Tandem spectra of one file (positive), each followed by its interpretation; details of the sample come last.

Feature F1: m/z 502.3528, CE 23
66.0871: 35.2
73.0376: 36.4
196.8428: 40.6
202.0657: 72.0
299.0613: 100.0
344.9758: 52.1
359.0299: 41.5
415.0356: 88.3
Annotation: Reads as siloxane background ion. A better scan would help confirm this. Retention time: 10.5 min.

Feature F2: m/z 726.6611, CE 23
92.0832: 14.4
102.1278: 100.0
157.8820: 12.7
351.0829: 12.4
425.3623: 35.1 C26H49O4+
453.3964: 23.0
509.4557: 53.0 C32H61O4+
537.4862: 98.0 C34H65O4+
565.5170: 29.9
667.8259: 13.1
Annotation: Composition C44H88NO6+; not identified further. Class: Glycerolipids. A better scan would help confirm this. Retention time: 10.5 min.

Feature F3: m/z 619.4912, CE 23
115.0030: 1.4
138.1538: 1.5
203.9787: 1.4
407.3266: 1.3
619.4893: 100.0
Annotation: Ion formula probably C36H68NaO6+. This ion alone may not settle the call. Retention time: 10.5 min.

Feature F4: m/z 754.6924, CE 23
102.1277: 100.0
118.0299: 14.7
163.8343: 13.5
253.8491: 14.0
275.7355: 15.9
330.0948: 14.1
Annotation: Ion formula probably C46H92NO6+. Retention time: 10.5 min.

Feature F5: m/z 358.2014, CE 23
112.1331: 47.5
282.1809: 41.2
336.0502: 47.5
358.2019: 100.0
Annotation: Ion formula probably C21H28NO4+. A better scan would help confirm this. Retention time: 10.6 min.

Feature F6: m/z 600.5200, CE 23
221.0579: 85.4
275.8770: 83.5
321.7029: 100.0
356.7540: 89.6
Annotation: Reads as inorganic or metal-containing ion. Retention time: 10.5 min.

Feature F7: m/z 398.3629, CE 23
57.0699: 21.1 C4H9+
81.0697: 22.7 C6H9+
98.0965: 7.8 C6H12N+
116.1067: 45.6 C6H14NO+
127.1116: 18.6 C8H15O+
134.1174: 77.5 C6H16NO2+
155.1430: 23.7 C10H19O+
369.8890: 7.6
380.3525: 65.2 C24H46NO2+
398.3631: 100.0 C24H48NO3+ (precursor)
Annotation: Tentatively the lipid FA 18:1 amide of diisopropanolamine (C24H47NO3, [M+H]+). The spectrum may be mixed. Retention time: 10.5 min.

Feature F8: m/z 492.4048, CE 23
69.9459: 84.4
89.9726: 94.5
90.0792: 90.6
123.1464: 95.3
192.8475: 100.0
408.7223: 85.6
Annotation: Ion formula probably C30H54NO4+. A better scan would help confirm this. Some main peaks are unassigned, so the spectrum may be mixed. Retention time: 10.5 min.

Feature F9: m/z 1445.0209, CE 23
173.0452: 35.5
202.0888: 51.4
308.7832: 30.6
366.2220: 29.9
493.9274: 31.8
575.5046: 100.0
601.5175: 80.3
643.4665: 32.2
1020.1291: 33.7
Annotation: Ion formula probably C79H148NO17P2+. Some main peaks are unassigned, so the spectrum may be mixed. Retention time: 10.5 min.

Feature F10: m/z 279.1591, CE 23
78.0387: 19.1
149.0235: 100.0 C8H5O3+
157.0975: 20.1
217.8479: 17.9
273.8627: 20.1
Annotation: Ion C16H23O4+, likely [M+H]+ of C16H22O4; structure open. Class: Benzene and substituted derivatives. Retention time: 10.5 min.
Ranked candidates for C16H22O4 [M+H]+: Diisobutyl phthalate, CC(C)COC(=O)c1ccccc1C(=O)OCC(C)C (11%) | Dibutyl phthalate, CCCCOC(=O)c1ccccc1C(=O)OCCCC (4%) | Octyl hydrogen phthalate, CCCCCCCCOC(=O)c1ccccc1C(=O)O (4%) | something else (81%)

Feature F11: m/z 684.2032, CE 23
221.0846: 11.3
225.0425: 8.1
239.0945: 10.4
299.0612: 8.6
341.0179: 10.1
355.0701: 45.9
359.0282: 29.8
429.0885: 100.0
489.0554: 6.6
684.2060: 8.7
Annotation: Reads as siloxane background ion. Retention time: 10.5 min.

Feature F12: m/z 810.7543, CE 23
102.1277: 100.0 C6H16N+
184.0734: 29.2 C9H12O4+•
207.9988: 20.5
256.8411: 11.6
317.6873: 8.9
416.9709: 9.9
614.1686: 9.0
627.5272: 14.7
742.5802: 9.7
751.5247: 14.2
Annotation: Ion formula probably C50H100NO6+. A better scan would help confirm this. Retention time: 10.5 min.

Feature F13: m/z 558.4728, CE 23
63.0482: 20.8
133.0857: 33.9
159.7993: 23.1
184.0419: 20.2
209.9884: 21.6
271.8292: 19.9
369.3004: 76.5 C22H41O4+
397.3314: 100.0 C24H45O4+
429.8561: 20.4
479.7041: 21.7
Annotation: Ion formula probably C32H64NO6+. Retention time: 10.5 min.

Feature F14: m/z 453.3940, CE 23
66.8848: 3.0
71.0854: 5.2 C5H11+
81.0698: 6.6 C6H9+
95.0853: 4.3 C7H11+
101.9553: 3.1
117.0917: 3.5 C6H13O2+
127.1118: 3.7 C8H15O+
155.1431: 5.8 C10H19O+
182.1606: 2.8
453.3934: 100.0 C28H53O4+ (precursor)
Annotation: Ion formula probably C28H53O4+. Retention time: 10.5 min.

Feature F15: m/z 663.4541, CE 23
202.0889: 4.5
314.8224: 2.6
345.7964: 2.4
380.3520: 10.4
381.3558: 9.8
495.2661: 19.3 C30H40O4P+
551.3284: 86.1 C34H48O4P+
607.3906: 100.0 C38H56O4P+
608.3965: 3.1
663.4520: 42.2 C42H64O4P+ (precursor)
Annotation: [M+H]+ of C42H63O4P, probably Tris(2,4-di-tert-butylphenyl)phosphate, CC(C)(C)c1ccc(OP(=O)(Oc2ccc(C(C)(C)C)cc2C(C)(C)C)Oc2ccc(C(C)(C)C)cc2C(C)(C)C)c(C(C)(C)C)c1. Class: Organic phosphoric acids and derivatives. Retention time: 10.4 min.
Ranked candidates for C42H63O4P [M+H]+: Tris(2,4-di-tert-butylphenyl)phosphate, CC(C)(C)c1ccc(OP(=O)(Oc2ccc(C(C)(C)C)cc2C(C)(C)C)Oc2ccc(C(C)(C)C)cc2C(C)(C)C)c(C(C)(C)C)c1 (78%) | something else (22%)

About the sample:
Organism or sample type: Homo sapiens
Acquired on: Thermo Orbitrap Exploris 240
Preparation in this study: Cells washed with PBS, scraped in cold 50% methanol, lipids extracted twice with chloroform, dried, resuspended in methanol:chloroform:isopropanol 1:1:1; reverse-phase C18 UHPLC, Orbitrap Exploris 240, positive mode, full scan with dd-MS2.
Time: 48 hours post infection
Strain: HFF-hTERT fibroblasts
Material: cultured fibroblast cells
Treatment: HCMV infection (TB40/E-GFP)
Study: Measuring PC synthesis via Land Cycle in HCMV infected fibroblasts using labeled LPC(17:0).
